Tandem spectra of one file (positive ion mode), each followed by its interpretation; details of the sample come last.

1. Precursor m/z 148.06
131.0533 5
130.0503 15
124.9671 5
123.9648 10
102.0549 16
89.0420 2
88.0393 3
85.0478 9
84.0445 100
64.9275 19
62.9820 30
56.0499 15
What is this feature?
Low-mass fragments fit 130.0503 C5H8NO3+, 102.0549 C4H8NO2+, 84.0445 C4H6NO+, 56.0499 C3H6N+. Often a marker: 84.0445 (glutamate or glutamine fragment); isomers are possible. Observed at 12.1 min.

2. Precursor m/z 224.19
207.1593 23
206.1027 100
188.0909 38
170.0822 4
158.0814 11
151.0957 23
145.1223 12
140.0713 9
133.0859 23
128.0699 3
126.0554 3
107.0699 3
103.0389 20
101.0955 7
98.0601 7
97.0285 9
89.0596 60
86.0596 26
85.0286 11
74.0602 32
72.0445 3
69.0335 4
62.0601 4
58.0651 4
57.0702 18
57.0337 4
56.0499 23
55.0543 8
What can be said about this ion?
No annotation. Observed at 12.1 min.

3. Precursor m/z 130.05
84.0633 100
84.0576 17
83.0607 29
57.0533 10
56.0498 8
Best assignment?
Low-mass fragments fit 56.0498 C3H6N+. Observed at 12.1 min.

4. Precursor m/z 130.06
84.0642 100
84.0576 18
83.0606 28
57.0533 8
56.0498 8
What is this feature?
Low-mass fragments fit 83.0606 C4H7N2+, 56.0498 C3H6N+. Observed at 12.1 min.

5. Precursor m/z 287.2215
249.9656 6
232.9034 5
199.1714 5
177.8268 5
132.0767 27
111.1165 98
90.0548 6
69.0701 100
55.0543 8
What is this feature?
Low-mass fragments fit 111.1165 C8H15+, 69.0701 C5H9+, 55.0543 C4H7+. Observed at 12.1 min.

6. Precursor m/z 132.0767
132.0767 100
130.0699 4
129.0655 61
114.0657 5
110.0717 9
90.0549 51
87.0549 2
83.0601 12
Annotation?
Low-mass fragments fit 114.0657 C4H8N3O+, 90.0549 C3H8NO2+, 83.0601 C4H7N2+. Observed at 12.1 min.

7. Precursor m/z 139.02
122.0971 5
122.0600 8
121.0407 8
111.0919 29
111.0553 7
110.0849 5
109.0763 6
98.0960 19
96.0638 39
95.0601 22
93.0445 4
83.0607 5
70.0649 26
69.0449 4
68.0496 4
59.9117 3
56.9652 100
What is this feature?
Unknown. Observed at 12.1 min.

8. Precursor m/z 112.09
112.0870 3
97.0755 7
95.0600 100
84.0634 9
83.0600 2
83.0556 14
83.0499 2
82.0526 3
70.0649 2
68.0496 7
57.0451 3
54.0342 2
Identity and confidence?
Unknown. Observed at 12.1 min.

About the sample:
Species: Homo sapiens
MS platform: Q Exactive
Smoking: NonSmoker
Clinical group: resistant hypertension patients
Extract: chloroform/methanol/water (1:3:1)
Method: pHILIC, Q Exactive, positive mode MS/MS
Material: urine
Title: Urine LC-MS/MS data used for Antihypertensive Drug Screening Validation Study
